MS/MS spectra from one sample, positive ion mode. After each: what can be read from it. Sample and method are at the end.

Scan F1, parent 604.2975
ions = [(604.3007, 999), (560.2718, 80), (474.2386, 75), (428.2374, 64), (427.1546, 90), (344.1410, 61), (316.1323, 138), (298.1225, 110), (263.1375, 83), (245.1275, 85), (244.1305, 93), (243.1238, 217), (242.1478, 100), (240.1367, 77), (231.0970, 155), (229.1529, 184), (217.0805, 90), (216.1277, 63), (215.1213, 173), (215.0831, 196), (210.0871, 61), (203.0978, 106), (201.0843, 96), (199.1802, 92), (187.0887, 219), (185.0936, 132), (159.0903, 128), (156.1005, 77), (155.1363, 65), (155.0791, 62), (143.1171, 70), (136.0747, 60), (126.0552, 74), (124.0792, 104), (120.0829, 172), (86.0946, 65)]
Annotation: Low-mass fragments fit 159.0903 C10H11N2+, 143.1171 C7H15N2O+. Retention 3.6 min.

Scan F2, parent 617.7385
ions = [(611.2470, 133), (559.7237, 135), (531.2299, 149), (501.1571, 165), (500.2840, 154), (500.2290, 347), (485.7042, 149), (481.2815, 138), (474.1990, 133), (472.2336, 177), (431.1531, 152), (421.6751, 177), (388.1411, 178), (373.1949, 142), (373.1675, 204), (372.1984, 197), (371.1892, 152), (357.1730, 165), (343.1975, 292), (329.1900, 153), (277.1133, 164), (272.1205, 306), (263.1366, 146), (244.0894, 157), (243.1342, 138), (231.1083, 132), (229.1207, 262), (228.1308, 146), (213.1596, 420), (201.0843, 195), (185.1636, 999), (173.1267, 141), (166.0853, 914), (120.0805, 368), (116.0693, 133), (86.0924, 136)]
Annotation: Low-mass fragments fit 120.0805 C8H10N+, 116.0693 C5H10NO2+. Retention 3.3 min.

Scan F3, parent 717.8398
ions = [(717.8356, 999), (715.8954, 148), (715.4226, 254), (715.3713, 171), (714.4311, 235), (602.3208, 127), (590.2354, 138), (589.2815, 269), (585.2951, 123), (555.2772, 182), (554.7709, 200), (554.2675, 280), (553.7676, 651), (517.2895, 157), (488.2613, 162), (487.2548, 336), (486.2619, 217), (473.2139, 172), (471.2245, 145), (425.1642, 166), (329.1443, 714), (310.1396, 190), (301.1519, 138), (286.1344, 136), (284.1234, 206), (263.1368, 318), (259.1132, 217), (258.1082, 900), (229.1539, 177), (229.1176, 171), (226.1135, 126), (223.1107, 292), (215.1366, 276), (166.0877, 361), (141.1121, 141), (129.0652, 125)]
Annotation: Low-mass fragments fit 141.1121 C6H13N4+, 129.0652 C5H9N2O2+. Retention 3.7 min.

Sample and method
Source: Homo sapiens
Instrument: maXis
Preparation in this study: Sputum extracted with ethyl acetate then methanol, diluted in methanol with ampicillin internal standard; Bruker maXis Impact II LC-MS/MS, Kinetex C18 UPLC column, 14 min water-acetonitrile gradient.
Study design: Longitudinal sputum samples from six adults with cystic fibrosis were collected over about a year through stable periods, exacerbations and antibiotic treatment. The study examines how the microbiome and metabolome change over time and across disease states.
Material: sputum
Method: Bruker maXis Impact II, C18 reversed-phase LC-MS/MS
Extract: ethyl acetate and methanol
Clinical group: cystic fibrosis
Project: Longitudinal CF Sputum Samples
